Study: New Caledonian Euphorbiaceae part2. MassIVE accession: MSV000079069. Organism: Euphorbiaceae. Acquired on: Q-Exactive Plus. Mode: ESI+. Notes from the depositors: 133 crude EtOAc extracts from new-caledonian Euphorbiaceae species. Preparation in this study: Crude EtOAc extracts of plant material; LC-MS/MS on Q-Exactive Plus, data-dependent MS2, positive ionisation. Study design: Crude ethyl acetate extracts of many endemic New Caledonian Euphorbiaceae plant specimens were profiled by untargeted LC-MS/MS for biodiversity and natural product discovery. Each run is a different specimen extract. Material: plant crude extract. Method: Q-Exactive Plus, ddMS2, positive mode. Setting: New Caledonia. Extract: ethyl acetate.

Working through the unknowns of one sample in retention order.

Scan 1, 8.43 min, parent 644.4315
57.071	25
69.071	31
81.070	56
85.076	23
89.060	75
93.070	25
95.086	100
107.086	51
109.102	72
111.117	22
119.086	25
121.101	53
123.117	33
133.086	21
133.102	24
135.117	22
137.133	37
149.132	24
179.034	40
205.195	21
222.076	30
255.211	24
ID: Fragments with one fitting formula: 149.132 C11H17+, 137.133 C10H17+, 135.117 C10H15+, 123.117 C9H15+, 119.086 C9H11+, 111.117 C8H15+, 109.102 C8H13+, 107.086 C8H11+, 95.086 C7H11+, 93.070 C7H9+, 89.060 C4H9O2+, 85.076 C4H9N2+, 81.070 C6H9+, 69.071 C5H9+.

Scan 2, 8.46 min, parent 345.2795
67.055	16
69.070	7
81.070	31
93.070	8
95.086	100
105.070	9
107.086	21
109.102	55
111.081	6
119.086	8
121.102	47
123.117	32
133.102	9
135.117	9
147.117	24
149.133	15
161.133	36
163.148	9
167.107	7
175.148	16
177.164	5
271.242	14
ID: Fragments with one fitting formula: 161.133 C12H17+, 149.133 C11H17+, 147.117 C11H15+, 135.117 C10H15+, 123.117 C9H15+, 119.086 C9H11+, 111.081 C7H11O+, 109.102 C8H13+, 107.086 C8H11+, 105.070 C8H9+, 95.086 C7H11+, 93.070 C7H9+, 81.070 C6H9+, 69.070 C5H9+.

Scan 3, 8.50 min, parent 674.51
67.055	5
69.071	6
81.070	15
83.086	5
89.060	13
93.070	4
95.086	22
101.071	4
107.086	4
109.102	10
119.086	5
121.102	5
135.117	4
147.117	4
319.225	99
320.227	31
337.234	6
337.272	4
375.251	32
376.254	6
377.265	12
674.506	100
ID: Fragments with one fitting formula: 109.102 C8H13+, 95.086 C7H11+, 89.060 C4H9O2+, 83.086 C6H11+, 81.070 C6H9+.

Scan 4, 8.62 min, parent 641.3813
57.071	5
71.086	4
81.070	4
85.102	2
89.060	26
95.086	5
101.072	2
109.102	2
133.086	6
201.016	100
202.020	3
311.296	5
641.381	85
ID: Fragments with one fitting formula: 89.060 C4H9O2+.

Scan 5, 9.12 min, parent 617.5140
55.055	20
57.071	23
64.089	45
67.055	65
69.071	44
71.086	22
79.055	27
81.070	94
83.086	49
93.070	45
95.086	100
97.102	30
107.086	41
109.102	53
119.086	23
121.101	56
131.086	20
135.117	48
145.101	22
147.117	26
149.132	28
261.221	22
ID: Fragments with one fitting formula: 147.117 C11H15+, 145.101 C11H13+, 135.117 C10H15+, 131.086 C10H11+, 119.086 C9H11+, 109.102 C8H13+, 107.086 C8H11+, 97.102 C7H13+, 95.086 C7H11+, 93.070 C7H9+, 83.086 C6H11+, 81.070 C6H9+, 79.055 C6H7+, 69.071 C5H9+.

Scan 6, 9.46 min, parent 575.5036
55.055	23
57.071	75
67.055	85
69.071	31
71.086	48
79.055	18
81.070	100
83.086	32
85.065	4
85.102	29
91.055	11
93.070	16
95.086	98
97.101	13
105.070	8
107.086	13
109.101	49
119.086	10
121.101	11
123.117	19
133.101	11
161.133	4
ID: Fragments with one fitting formula: 123.117 C9H15+, 119.086 C9H11+, 109.101 C8H13+, 107.086 C8H11+, 105.070 C8H9+, 97.101 C7H13+, 95.086 C7H11+, 93.070 C7H9+, 91.055 C7H7+, 85.102 C6H13+, 83.086 C6H11+, 81.070 C6H9+, 79.055 C6H7+, 71.086 C5H11+.

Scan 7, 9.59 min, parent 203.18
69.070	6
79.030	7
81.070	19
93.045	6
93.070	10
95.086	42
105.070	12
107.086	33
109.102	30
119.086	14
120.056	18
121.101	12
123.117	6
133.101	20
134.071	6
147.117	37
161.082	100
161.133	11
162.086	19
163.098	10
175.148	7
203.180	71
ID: Fragments with one fitting formula: 161.133 C12H17+, 147.117 C11H15+, 123.117 C9H15+, 119.086 C9H11+, 109.102 C8H13+, 107.086 C8H11+, 105.070 C8H9+, 95.086 C7H11+, 93.070 C7H9+, 81.070 C6H9+, 69.070 C5H9+.

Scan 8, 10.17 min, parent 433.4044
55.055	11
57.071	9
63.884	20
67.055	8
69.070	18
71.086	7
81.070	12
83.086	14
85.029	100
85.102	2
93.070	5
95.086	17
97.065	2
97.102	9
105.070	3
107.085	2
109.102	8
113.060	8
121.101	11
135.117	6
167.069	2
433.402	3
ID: Fragments with one fitting formula: 135.117 C10H15+, 113.060 C6H9O2+, 109.102 C8H13+, 97.102 C7H13+, 95.086 C7H11+, 93.070 C7H9+, 85.029 C4H5O2+, 83.086 C6H11+, 81.070 C6H9+, 71.086 C5H11+, 69.070 C5H9+, 67.055 C5H7+.
